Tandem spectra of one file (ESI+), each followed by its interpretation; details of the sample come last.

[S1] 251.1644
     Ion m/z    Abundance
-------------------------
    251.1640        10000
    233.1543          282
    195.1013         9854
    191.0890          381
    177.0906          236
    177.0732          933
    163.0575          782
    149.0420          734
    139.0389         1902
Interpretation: [M+H]+ of C15H22O3; best candidate, uncertain: 3,5-Di-Tert-Butyl-4-Hydroxybenzoic Acid, CC(C)(C)c1cc(C(=O)O)cc(C(C)(C)C)c1O. Class: Benzene and substituted derivatives. (p = 0.55). RT = 9.7 min.
Peak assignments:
139.0389: C7H7O3+
195.1013: C11H15O3+ (loss of C4H8)
251.1640: precursor
Chance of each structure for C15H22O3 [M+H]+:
0.55 3,5-Di-Tert-Butyl-4-Hydroxybenzoic Acid, CC(C)(C)c1cc(C(=O)O)cc(C(C)(C)C)c1O
0.45 none of these

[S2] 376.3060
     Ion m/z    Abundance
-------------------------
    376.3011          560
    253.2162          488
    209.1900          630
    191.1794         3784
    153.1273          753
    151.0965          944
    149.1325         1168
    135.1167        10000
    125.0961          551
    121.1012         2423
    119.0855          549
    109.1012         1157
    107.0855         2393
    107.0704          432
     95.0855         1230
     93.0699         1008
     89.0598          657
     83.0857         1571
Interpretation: C20H42NO5+; most likely C20H38O5 as [M+NH4]+. No structure assigned. (p = 0.89). RT = 9.8 min.
Peak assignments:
83.0857: C6H11+
93.0699: C7H9+
95.0855: C7H11+
107.0704: C4H11O3+
107.0855: C8H11+
109.1012: C8H13+
119.0855: C9H11+
121.1012: C9H13+
125.0961: C8H13O+
135.1167: C10H15+
149.1325: C11H17+
151.0965: C6H15O4+
153.1273: C10H17O+
191.1794: C14H23+

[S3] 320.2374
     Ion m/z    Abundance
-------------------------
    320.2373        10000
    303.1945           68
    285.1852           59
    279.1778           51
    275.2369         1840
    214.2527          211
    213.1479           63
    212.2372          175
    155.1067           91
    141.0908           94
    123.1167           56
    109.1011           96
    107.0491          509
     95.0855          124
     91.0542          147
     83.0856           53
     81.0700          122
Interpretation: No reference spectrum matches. Formula: undetermined. Fragments with one fitting formula: 109.1011 C8H13+, 107.0491 C7H7O+, 95.0855 C7H11+, 91.0542 C7H7+, 81.0700 C6H9+. RT = 9.8 min

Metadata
Source given for the study: environmental samples
Mass spectrometer: Q Exactive
Preparation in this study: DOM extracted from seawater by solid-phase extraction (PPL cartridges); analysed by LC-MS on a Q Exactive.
Study design: Non-targeted metabolomics of dissolved organic matter extracted from coral reef seawater in Curacao. The runs are environmental samples with blanks and a pooled QC, and no experimental groups are defined.
Method: Q Exactive LC-MS
Extract: solid-phase extraction (PPL)
Setting: coral reef
Material: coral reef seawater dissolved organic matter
Title: DOM - Curacao Coral Reef
Keywords: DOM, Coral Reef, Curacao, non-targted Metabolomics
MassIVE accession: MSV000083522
